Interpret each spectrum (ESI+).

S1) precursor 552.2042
tall	69.0695 [C5H9+] 149.0226 [C8H5O3+] 185.0801 [C9H13O4+] 235.0953 [C13H15O4+] 244.1453 [C16H20O2+•] 351.1079 419.1685 [C22H27O8+] 448.1732 [C23H28O9+•]
medium	99.0070 [C4H3O3+] 217.0843 [C13H13O3+] 246.1421 508.1929 [C25H32O11+•]
short	137.9519 518.8894
-> Tentative composition C26H34NO12+. Confidence 0.51. Retention time: 993 s.

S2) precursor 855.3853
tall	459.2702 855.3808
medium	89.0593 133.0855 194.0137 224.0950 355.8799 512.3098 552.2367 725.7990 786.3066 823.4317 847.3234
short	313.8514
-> By mass alone: 133.0855 C6H13O3+, 89.0593 C4H9O2+. Retention time: 1039 s.

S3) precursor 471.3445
tall	149.0231 [C8H5O3+] 149.1323 [C11H17+] 159.1163 [C12H15+] 161.1323 [C12H17+] 187.1477 [C14H19+] 189.0548 [C11H9O3+] 189.1635 [C14H21+] 201.1632 [C15H21+] 215.1790 [C16H23+] 219.1741 [C15H23O+] 247.1687 [C16H23O2+] 355.0805 407.3316
medium	121.1010 [C9H13+]
-> Ion C30H47O4+, likely [M+H]+ of C30H46O4; structure open. Class: Prenol lipids. Confidence 0.74. Retention time: 1062 s.
Ranked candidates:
- CC1(C)CCC2(C(=O)O)CCC3(C)C(=CCC4C5(C)CCC(=O)C(C)(CO)C5CCC43C)C2C1 as [M+H]+ (0.07)
- C=C(C)C1CCC2(C(=O)O)CCC3(C)C(CCC4C5(C)CCC(=O)C(C)(C)C5C(O)CC43C)C12 as [M+H]+ (0.07)
- Asiatic Acid, CC1CCC2(C(=O)O)CCC3(C)C(=CCC4C5(C)CC(O)C(O)C(C)(CO)C5CCC43C)C2C1C as [M+H-H2O]+ (0.03)
- other (0.83)

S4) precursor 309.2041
tall	85.0279 [C4H5O2+] 115.0385 [C5H7O3+] 193.1218 [C12H17O2+] 221.1165 [C13H17O3+ (C5H12O lost)] 253.1424 [C14H21O4+ (C4H8 lost)]
medium	133.1006 [C10H13+] 165.0542 [C9H9O3+] 175.1114 [C12H15O+] 179.1057 [C11H15O2+] 203.1059 233.0353 249.1828 277.1788 [C17H25O3+ (CH4O lost)] 291.2319
-> Ion C18H29O4+, likely [M+H]+ of C18H28O4; structure open. Confidence 0.85. Retention time: 1089 s.

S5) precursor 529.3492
tall	149.0229 [C8H5O3+] 189.0539 [C11H9O3+] 207.0647 [C11H11O4+] 355.0798 469.3304 [C30H45O4+ (C2H4O2 lost)]
medium	89.0591 95.0850 [C7H11+] 133.0853 233.1528 [C15H21O2+] 247.0950 [C14H15O4+] 373.0891 423.3227 [C29H43O2+] 439.3195 [C29H43O3+ (C3H6O3 lost)] 451.3171 [C30H43O3+ (C2H6O3 lost)]
-> Tentative composition C32H49O6+. Confidence 0.84. Retention time: 1090 s.

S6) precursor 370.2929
tall	144.1377 [C8H18NO+] 250.1792 268.1897 [C15H26NO3+] 352.2833 [C21H38NO3+ (H2O lost)]
medium	222.1843 [C14H24NO+] 245.1738 [C13H25O4+] 370.2931 [precursor]
short	60.0440 163.1476 [C12H19+] 181.1582
-> Tentative composition C21H40NO4+. Confidence 0.85. Retention time: 1101 s.

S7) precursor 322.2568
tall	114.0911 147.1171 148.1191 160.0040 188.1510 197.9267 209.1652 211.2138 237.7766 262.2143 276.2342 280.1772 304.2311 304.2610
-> Tentative composition C16H36NO5+. This ion alone may not settle the call. Retention time: 1122 s.

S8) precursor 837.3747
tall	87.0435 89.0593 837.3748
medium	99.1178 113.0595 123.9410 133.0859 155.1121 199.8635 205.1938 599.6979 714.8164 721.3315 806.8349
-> By mass alone: 133.0859 C6H13O3+, 113.0595 C6H9O2+, 89.0593 C4H9O2+, 87.0435 C4H7O2+. Retention time: 1128 s.

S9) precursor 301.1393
tall	283.2047 301.1399 [precursor]
medium	109.1008 [C8H13+] 121.1003 [C9H13+] 173.1316 [C13H17+] 185.1309 [C14H17+] 241.1582 241.1931 255.2103 269.1885 273.2191 283.1704
short	223.1096 [C14H16NaO+ (C2H6O3 lost)] 227.1417 [C16H19O+ (H3NaO3 lost)]
-> Tentative composition C16H22NaO4+. Confidence 0.83. Retention time: 1140 s.

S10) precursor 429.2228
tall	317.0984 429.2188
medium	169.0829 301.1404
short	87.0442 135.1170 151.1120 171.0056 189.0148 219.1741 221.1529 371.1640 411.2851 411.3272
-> By mass alone: 135.1170 C10H15+, 87.0442 C4H7O2+. Retention time: 1163 s.

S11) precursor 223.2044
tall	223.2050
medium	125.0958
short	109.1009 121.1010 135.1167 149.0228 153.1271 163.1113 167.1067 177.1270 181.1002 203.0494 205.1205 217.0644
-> Ion C15H27O+, likely [M+H]+ of C15H26O; structure open. Retention time: 1172 s.

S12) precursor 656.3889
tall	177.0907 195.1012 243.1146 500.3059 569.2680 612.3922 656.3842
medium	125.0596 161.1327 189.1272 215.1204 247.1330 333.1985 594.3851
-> By mass alone: 125.0596 C7H9O2+. Retention time: 1177 s.

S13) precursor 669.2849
tall	523.1556 [C26H28NaO10+] 669.2839 [precursor]
medium	257.0774 [C13H14NaO4+] 637.2587 [C33H42NaO11+ (CH4O lost)]
short	151.8781 167.1403 [C9H20NaO+] 269.1722 [C13H26NaO4+] 397.3354 540.0881 545.3472 600.9489 604.7131 614.5460 651.3690
-> Tentative composition C34H46NaO12+. Confidence 0.71. Retention time: 1178 s.

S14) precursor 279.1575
tall	149.0230 [C8H5O3+]
medium	193.0495 [C10H9O4+ (C6H14 lost)] 219.1379 [C14H19O2+ (C2H4O2 lost)] 261.1440
short	95.0851 109.1007 [C8H13+] 123.1167 151.1112 [C10H15O+] 205.1583 233.1169 [C14H17O3+ (C2H6O lost)] 237.1276 251.1431 261.1850 261.2205
-> Ion C16H23O4+, likely [M+H]+ of C16H22O4; structure open. Class: Benzene and substituted derivatives. Confidence 1.00. Retention time: 1190 s.
Ranked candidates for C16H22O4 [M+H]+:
- MEHP, CCCCC(CC)COC(=O)c1ccccc1C(=O)O (0.16)
- Dibutyl phthalate, CCCCOC(=O)c1ccccc1C(=O)OCCCC (0.13)
- Octyl hydrogen phthalate, CCCCCCCCOC(=O)c1ccccc1C(=O)O (0.11)
- Diisobutyl phthalate, CC(C)COC(=O)c1ccccc1C(=O)OCC(C)C (0.04)
- other (0.56)

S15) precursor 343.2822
tall	57.0695 [C4H9+] 123.0801 [C8H11O+] 137.1324 [C10H17+] 141.0906 [C8H13O2+] 155.1426 [C10H19O+] 197.1531 [C12H21O2+]
medium	85.1011 [C6H13+] 95.0853 [C7H11+] 121.1013 [C9H13+] 139.1116 [C9H15O+] 169.1582 [C11H21O+] 281.1020 297.1864 325.2192
-> Ion C20H39O4+, likely [M+H]+ of C20H38O4; structure open. Confidence 0.74. Retention time: 1215 s.

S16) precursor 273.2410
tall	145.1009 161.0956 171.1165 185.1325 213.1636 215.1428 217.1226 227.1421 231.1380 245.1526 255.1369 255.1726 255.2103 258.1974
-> Tentative composition C16H33O3+. Retention time: 1223 s.

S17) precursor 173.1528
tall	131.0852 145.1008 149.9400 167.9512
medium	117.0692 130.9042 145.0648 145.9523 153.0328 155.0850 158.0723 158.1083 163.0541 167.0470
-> Tentative composition C10H21O2+. Retention time: 1223 s.

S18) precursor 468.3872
tall	85.1008 [C6H13+] 87.0436 [C4H7O2+] 89.0593 101.0957 [C6H13O+] 131.0699 [C6H11O3+] 145.1220 [C8H17O2+] 160.1329 [C8H18NO2+] 163.1324 [C8H19O3+] 189.1481 [C10H21O3+]
medium	86.0597 107.0699 [C4H11O3+] 129.1271 [C8H17O+] 175.0962 [C8H15O4+] 205.1429 [C10H21O4+]
-> Tentative composition C24H54NO7+. Confidence 0.51. Retention time: 1228 s.

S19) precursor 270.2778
tall	270.2785 [precursor]
medium	158.1535 [C9H20NO+]
short	57.0699 71.0408 71.0851 [C5H11+] 94.0560 95.0855 [C7H11+] 103.8791 116.0811 142.0805 175.9383 199.1764 199.7945 255.1192
-> Ion C17H36NO+, likely [M+H]+ of C17H35NO; structure open. This scan alone may not settle the call. Confidence 0.85. Retention time: 1228 s.
Ranked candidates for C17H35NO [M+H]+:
- N-octylnonanamide, CCCCCCCCNC(=O)CCCCCCCC (0.13)
- N,N-dioctylformamide, CCCCCCCCN(C=O)CCCCCCCC (0.04)
- N-(2-ethylhexyl)nonanamide, CCCCCCCCC(=O)NCC(CC)CCCC (0.03)
- other (0.80)

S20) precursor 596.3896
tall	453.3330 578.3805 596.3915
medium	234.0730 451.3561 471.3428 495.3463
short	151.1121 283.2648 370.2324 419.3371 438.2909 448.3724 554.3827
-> Precursor loses H2O to 578.3805. Retention time: 1249 s.

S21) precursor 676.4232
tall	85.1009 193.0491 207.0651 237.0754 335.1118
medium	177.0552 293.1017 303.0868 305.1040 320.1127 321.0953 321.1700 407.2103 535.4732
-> By mass alone: 85.1009 C6H13+. Retention time: 1249 s.

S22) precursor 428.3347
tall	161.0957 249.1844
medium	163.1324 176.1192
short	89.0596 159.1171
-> Tentative formulas, best first: C24H46NO5+ 0.44. By mass alone: 163.1324 C8H19O3+. Retention time: 1256 s.

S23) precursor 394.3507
tall	71.0851 [C5H11+] 85.1007 [C6H13+] 87.0436 [C4H7O2+] 131.0701 [C6H11O3+]
medium	86.0595 88.0752 89.0592 103.0747 [C5H11O2+] 144.1379 147.1377 [C8H19O2+] 216.1954 [C12H26NO2+] 249.2200 362.3040 376.2679
-> Tentative composition C21H48NO5+. Confidence 0.60. Retention time: 1268 s.
Ranked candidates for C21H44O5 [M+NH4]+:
- 2-[2-[2-(2-tridecoxyethoxy)ethoxy]ethoxy]ethanol, CCCCCCCCCCCCCOCCOCCOCCOCCO (0.38)
- 2-[2-[2-[2-(11-methyldodecoxy)ethoxy]ethoxy]ethoxy]ethanol, CC(C)CCCCCCCCCCOCCOCCOCCOCCO (0.07)
- other (0.55)

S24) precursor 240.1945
tall	156.1015 [C8H14NO2+ (C6H12 lost)] 240.1953 [precursor]
short	89.0590 225.0905
-> Ion C14H26NO2+, likely [M+H]+ of C14H25NO2; structure open. Confidence 0.72. Retention time: 1281 s.

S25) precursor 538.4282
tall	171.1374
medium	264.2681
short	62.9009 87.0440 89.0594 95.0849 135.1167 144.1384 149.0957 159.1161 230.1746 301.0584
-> Tentative formulas, best first: C28H60NO8+ 0.65. Assuming C28H60NO8+: peaks explained: 264.2681 C18H34N+, 230.1746 C12H24NO3+, 171.1374 C10H19O2+. Retention time: 1281 s.

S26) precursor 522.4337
tall	171.1374 [C10H19O2+]
medium	85.1007 [C6H13+] 87.0436 [C4H7O2+] 89.0592 111.1163 [C8H15+] 144.1378 [C8H18NO+] 153.1267 [C10H17O+] 160.1328 [C8H18NO2+] 173.1529 [C10H21O2+] 199.1685 [C12H23O2+]
short	69.0695 131.0698 145.1219 189.1483
-> Tentative composition C28H60NO7+. Confidence 0.63. Retention time: 1314 s.
Ranked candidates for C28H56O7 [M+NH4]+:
- CCCCCCCCCCOCCOCCOCCOCCOCCOC(=O)CCCCCCC (0.09)
- CCCCCCCCCCOCCOCCOCCOCCOCCOC(=O)C(CC)CCCC (0.04)
- other (0.87)

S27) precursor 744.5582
tall	244.2263 [C14H30NO2+] 306.3144 [C21H40N+] 324.3251 [C21H42NO+] 550.5177 [C35H68NO3+]
medium	532.5066 [C35H66NO2+]
short	72.9767 121.1011 193.9791 294.3135 342.3347 [C21H44NO2+] 384.0357 460.2926 505.6538 680.2063
-> Ion C41H78NO10+, likely [M+H]+ of C41H77NO10; structure open. Class: Sphingolipids. Confidence 0.89. Retention time: 1335 s.
Ranked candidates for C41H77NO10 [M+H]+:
- CCCCCCCCCCCCC(O)C(=O)NC(COC1OC(C(=O)O)C(O)C(O)C1O)C(O)CCCCCCCCCC1CC1CCCCCC (0.50)
- other (0.50)

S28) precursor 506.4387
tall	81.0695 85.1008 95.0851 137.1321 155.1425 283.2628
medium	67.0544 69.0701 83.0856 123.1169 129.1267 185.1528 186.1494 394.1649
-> Tentative formulas, best first: C28H60NO6+ 0.80. The first would be C28H56O6 as [M+NH4]+. Assuming C28H60NO6+: fragments: 185.1528 C11H21O2+, 155.1425 C10H19O+, 137.1321 C10H17+, 129.1267 C8H17O+, 123.1169 C9H15+, 95.0851 C7H11+, 85.1008 C6H13+, 83.0856 C6H11+, 81.0695 C6H9+, 69.0701 C5H9+, 67.0544 C5H7+. Retention time: 1336 s.

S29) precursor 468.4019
tall	89.0592 105.0693 [C8H9+] 159.1162 [C12H15+] 161.1319 [C12H17+] 203.1410
medium	85.1012 [C6H13+] 87.0440 [C4H7O2+] 115.8883 133.0863 144.1388 [C8H18NO+] 173.1534 [C10H21O2+] 185.1319 [C14H17+] 259.2472 414.2638
-> Tentative composition C28H54NO4+. Confidence 0.79. Retention time: 1341 s.

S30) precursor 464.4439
tall	144.1379 [C8H18NO+] 362.3406 [C24H44NO+] 363.3244 [C24H43O2+] 464.4449 [precursor]
medium	95.0849 [C7H11+] 109.1008 [C8H13+] 345.3143 380.3504 [C24H46NO2+ (C6H12 lost)]
short	81.0695 97.1005 123.1166 317.3177 321.3143 [C22H41O+] 381.3367
-> Tentative composition C30H58NO2+. Confidence 0.80. Retention time: 1432 s.

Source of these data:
Source given for the study: environmental samples
Mass spectrometer: LTQ Orbitrap Elite
Preparation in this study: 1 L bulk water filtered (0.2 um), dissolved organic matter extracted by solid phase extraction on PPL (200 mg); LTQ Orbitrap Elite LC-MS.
Extract: solid phase extraction, PPL 200 mg
Material: bulk seawater dissolved organic matter
Title: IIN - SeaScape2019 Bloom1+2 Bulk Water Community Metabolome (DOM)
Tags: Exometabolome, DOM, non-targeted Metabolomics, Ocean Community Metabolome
